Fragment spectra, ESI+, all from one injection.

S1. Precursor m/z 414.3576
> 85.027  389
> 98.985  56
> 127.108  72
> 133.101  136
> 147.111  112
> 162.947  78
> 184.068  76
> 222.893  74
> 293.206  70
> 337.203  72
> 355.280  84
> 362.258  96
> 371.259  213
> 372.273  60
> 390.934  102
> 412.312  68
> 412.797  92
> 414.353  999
Tentative composition C24H48NO4+. A better scan would help confirm this. Retention 9.0 min.

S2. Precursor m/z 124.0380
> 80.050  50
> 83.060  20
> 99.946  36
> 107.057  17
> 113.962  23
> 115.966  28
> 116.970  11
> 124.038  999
Composition C6H6NO2+; not identified further. A better scan would help confirm this. Retention 9.0 min.

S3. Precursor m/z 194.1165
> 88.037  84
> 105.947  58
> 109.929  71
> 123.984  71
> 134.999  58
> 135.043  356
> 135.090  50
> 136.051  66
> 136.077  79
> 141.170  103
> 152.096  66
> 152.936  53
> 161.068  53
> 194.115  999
Tentative composition C11H16NO2+. Retention 9.3 min.

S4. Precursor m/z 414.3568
> 85.027  204 [C4H5O2+]
> 85.101  21 [C6H13+]
> 144.099  34
> 162.945  14
> 253.251  21 [C17H33O+]
> 270.178  11
> 271.141  14
> 285.922  14
> 334.014  15
> 345.208  13
> 355.281  54 [C21H39O4+ (loss of C3H9N)]
> 362.259  15
> 371.264  30
> 380.768  14
> 395.328  26
> 397.170  12
> 399.326  17
> 414.356  999 [C24H48NO4+ (precursor)]
Tentative composition C24H48NO4+. Class: Fatty Acyls. Confidence 0.83. Retention 9.2 min.

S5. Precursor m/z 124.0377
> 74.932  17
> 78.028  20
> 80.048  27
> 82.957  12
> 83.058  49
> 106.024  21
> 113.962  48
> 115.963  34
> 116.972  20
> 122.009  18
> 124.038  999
Tentative composition C6H6NO2+. A better scan would help confirm this. Retention 9.1 min.

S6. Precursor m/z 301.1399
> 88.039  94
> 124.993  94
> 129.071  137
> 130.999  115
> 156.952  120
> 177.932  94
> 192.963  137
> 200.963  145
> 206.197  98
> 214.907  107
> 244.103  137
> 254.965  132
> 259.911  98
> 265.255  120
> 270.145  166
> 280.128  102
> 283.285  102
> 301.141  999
Composition C16H22NaO4+; not identified further. Another ion of the same compound would help confirm this. Retention 9.0 min.

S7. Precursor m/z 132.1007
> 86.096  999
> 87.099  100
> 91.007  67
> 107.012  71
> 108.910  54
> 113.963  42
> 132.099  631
Ranked ion formulas (unconfirmed): C6H14NO2+ (44% of fragment height). Losses from the precursor: CH2O2 to 86.096. Small ions: 86.096 C5H12N+. Often a marker: 86.096 (leucine or isoleucine immonium); isomers are possible. Retention 9.0 min.

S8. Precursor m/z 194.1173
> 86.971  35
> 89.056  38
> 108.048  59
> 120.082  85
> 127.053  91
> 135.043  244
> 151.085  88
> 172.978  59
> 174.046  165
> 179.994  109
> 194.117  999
Tentative composition C11H16NO2+. Retention 9.3 min.

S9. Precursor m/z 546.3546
> 86.095  26 [C5H12N+]
> 104.106  267 [C5H14NO+]
> 146.980  61 [C2H5NaO4P+]
> 184.072  79
> 341.304  77 [C21H41O3+]
> 487.279  648 [C23H45NaO7P+ (loss of C3H9N)]
> 488.284  117
> 506.361  41 [C26H53NO6P+ (loss of HNaO)]
> 524.372  40
> 543.345  247
> 543.845  149
> 544.347  56
> 546.353  999 [C26H54NNaO7P+ (precursor)]
Likely the lipid LPC 18:0 (C26H54NO7P, [M+Na]+). Confidence 0.86. Retention 9.2 min.

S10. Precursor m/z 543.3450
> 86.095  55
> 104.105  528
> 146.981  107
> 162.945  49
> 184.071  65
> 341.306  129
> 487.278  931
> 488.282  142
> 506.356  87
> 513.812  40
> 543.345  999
Losses from the precursor: C4H8 to 487.278. Small ions: 104.105 C5H14NO+, 86.095 C5H12N+. Often a marker: 104.105 (choline); isomers are possible. Retention 9.2 min.

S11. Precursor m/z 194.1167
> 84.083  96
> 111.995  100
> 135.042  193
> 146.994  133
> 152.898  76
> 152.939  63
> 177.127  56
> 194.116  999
Tentative composition C11H16NO2+. Retention 9.1 min.

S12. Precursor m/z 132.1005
> 86.002  41
> 86.096  999 [C5H12N+ (loss of CH2O2)]
> 87.097  119
> 93.931  78
> 110.016  64
> 111.019  70
> 112.021  49
> 115.964  64
> 132.101  917 [C6H14NO2+ (precursor)]
Likely formula C6H13NO2 ([M+H]+, ion C6H14NO2+). Class: Carboxylic acids and derivatives. A better scan would help confirm this. Confidence 0.88. Retention 9.0 min.
Ranked candidates for C6H13NO2 [M+H]+: 41% Leucine, CC(C)CC(N)C(=O)O; 8% Isoleucine, CCC(C)C(N)C(=O)O; 51% none of these

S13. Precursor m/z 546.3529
> 86.096  67 [C5H12N+]
> 104.105  31 [C5H14NO+]
> 124.999  24
> 146.980  291 [C2H5NaO4P+]
> 184.071  35
> 212.048  18
> 229.221  17
> 240.096  20
> 285.277  26 [C18H37O2+]
> 339.283  20 [C19H40NaO3+]
> 341.305  273
> 342.310  39
> 487.276  229 [C23H45NaO7P+ (loss of C3H9N)]
> 488.282  86
> 543.342  140
> 543.851  120
> 544.336  53
> 546.352  999 [C26H54NNaO7P+ (precursor)]
A weak lead: LPC 18:0, C26H54NO7P, [M+Na]+. Confidence 0.62. Retention 9.1 min.

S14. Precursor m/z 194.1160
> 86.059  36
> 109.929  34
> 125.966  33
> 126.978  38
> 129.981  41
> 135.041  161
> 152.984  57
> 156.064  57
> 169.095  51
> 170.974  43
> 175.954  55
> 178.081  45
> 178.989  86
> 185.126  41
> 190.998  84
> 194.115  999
Composition C11H16NO2+; not identified further. A better scan would help confirm this. Retention 9.3 min.

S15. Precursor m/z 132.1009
> 86.095  644 [C5H12N+ (loss of CH2O2)]
> 87.100  31
> 111.022  41
> 115.963  35
> 121.953  49
> 126.967  34
> 132.100  999 [C6H14NO2+ (precursor)]
[M+H]+ of C6H13NO2; a weak lead is Leucine, CC(C)CC(N)C(=O)O or something close to it. Class: Carboxylic acids and derivatives. A better scan would help confirm this. Confidence 0.59. Retention 9.0 min.
Ranked candidates for C6H13NO2 [M+H]+: 59% Leucine, CC(C)CC(N)C(=O)O; 5% Isoleucine, CCC(C)C(N)C(=O)O; 36% none of these

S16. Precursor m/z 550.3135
> 88.039  81 [C3H6NO2+]
> 104.104  192
> 106.048  364 [C3H8NO3+]
> 117.956  120
> 155.008  239 [C3H8O5P+]
> 173.020  111 [C3H10O6P+]
> 184.073  644
> 186.015  120
> 260.055  135 [C13H10NO5+]
> 365.308  892
> 366.309  353
> 367.309  104
> 378.301  155
> 532.304  379 [C26H47NO8P+ (loss of H2O)]
> 547.389  130
> 548.276  189
> 548.369  959
> 550.313  999 [C26H49NO9P+ (precursor)]
Composition C26H49NO9P+; not identified further. Class: Glycerophospholipids. Confidence 0.98. Retention 9.0 min.

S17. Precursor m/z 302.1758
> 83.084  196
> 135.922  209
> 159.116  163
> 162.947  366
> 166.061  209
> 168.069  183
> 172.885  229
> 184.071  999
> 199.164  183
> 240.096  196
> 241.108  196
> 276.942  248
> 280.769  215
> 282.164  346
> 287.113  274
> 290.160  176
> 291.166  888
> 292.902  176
Small ions: 159.116 C12H15+, 83.084 C6H11+. Retention 9.1 min.

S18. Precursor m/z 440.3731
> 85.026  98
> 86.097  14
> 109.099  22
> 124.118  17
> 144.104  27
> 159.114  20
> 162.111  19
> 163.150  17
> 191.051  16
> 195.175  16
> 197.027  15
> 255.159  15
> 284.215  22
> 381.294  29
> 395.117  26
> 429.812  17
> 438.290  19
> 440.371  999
Small ions: 86.097 C5H12N+. Retention 9.3 min.

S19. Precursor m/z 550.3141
> 88.039  123 [C3H6NO2+]
> 104.107  263 [C5H14NO+]
> 106.049  212 [C3H8NO3+]
> 155.007  137
> 166.061  77 [C5H13NO3P+]
> 177.165  77
> 184.072  604 [C5H15NO4P+]
> 185.080  72 [C9H13O4+]
> 273.267  76
> 291.265  114 [C20H35O+]
> 365.304  999 [C23H41O3+]
> 366.305  299
> 378.294  160
> 532.303  195 [C26H47NO8P+ (loss of H2O)]
> 547.379  81
> 548.266  97
> 548.366  792
> 550.312  542 [C26H49NO9P+ (precursor)]
A weak lead: LPS 20:2, C26H48NO9P, [M+H]+. Confidence 0.58. Retention 8.9 min.

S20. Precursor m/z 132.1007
> 86.073  108
> 86.095  999 [C5H12N+ (loss of CH2O2)]
> 88.998  56
> 90.054  51 [C3H8NO2+ (loss of C3H6)]
> 109.022  75
> 111.018  68
> 132.101  943 [C6H14NO2+ (precursor)]
[M+H]+ of C6H13NO2; a weak lead is Leucine, CC(C)CC(N)C(=O)O or something close to it. Class: Carboxylic acids and derivatives. Confidence 0.70. Retention 9.0 min.
Ranked candidates for C6H13NO2 [M+H]+: 70% Leucine, CC(C)CC(N)C(=O)O; 5% Isoleucine, CCC(C)C(N)C(=O)O; 25% none of these

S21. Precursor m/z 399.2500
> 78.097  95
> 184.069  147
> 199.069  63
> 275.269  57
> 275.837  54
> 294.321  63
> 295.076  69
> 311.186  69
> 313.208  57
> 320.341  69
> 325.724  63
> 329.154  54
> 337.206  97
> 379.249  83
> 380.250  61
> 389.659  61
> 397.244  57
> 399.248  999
Tentative composition C23H36NaO4+. Another ion of the same compound would help confirm this. Retention 9.4 min.

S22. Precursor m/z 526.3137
> 88.038  105 [C3H6NO2+]
> 104.106  205 [C5H14NO+]
> 106.047  128
> 124.999  73 [C2H6O4P+]
> 155.008  99
> 173.021  77
> 184.071  691 [C5H15NO4P+]
> 341.305  820 [C21H41O3+]
> 342.306  144
> 343.311  40
> 354.294  43
> 421.268  152 [C21H42O6P+]
> 508.304  149
> 509.314  41
> 524.370  999
> 526.311  316 [C24H49NO9P+ (precursor)]
Composition C24H49NO9P+; not identified further. Class: Glycerophospholipids. Confidence 1.00. Retention 9.4 min.

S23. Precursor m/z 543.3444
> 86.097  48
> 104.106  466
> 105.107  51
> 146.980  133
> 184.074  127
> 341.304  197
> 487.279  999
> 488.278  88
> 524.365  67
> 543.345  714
Losses from the precursor: C4H8 to 487.279. Small ions: 104.106 C5H14NO+. Often a marker: 104.106 (choline); isomers are possible. Retention 9.3 min.

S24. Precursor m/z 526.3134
> 88.038  83 [C3H6NO2+]
> 104.105  229 [C5H14NO+]
> 106.048  112 [C3H8NO3+]
> 124.998  75 [C2H6O4P+]
> 155.010  109 [C3H8O5P+]
> 173.020  40 [C3H10O6P+]
> 184.072  737 [C5H15NO4P+]
> 185.076  85
> 341.305  784 [C21H41O3+]
> 342.304  97
> 354.299  59 [C21H40NO3+]
> 421.270  139 [C21H42O6P+]
> 506.361  71
> 508.303  154 [C24H47NO8P+ (loss of H2O)]
> 524.370  999
> 526.313  285 [C24H49NO9P+ (precursor)]
Composition C24H49NO9P+; not identified further. Class: Glycerophospholipids. Confidence 1.00. Retention 9.3 min.

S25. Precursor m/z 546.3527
> 86.093  34
> 125.003  19
> 126.095  16
> 136.057  14
> 146.980  207 [C2H5NaO4P+]
> 184.072  77
> 207.997  15
> 341.305  255
> 342.307  23
> 466.283  15 [C20H46NNaO7P+ (loss of C6H8)]
> 487.232  16
> 487.280  152 [C23H45NaO7P+ (loss of C3H9N)]
> 488.277  39
> 489.291  15 [C23H47NaO7P+ (loss of C3H7N)]
> 543.346  97
> 543.844  83
> 544.347  42
> 546.352  999
A weak lead: LPC 18:0, C26H54NO7P, [M+Na]+. Confidence 0.61. Retention 9.1 min.

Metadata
Source: Mus musculus
Mass spectrometer: maXis
This injection: health: autism spectrum disorder model
Title: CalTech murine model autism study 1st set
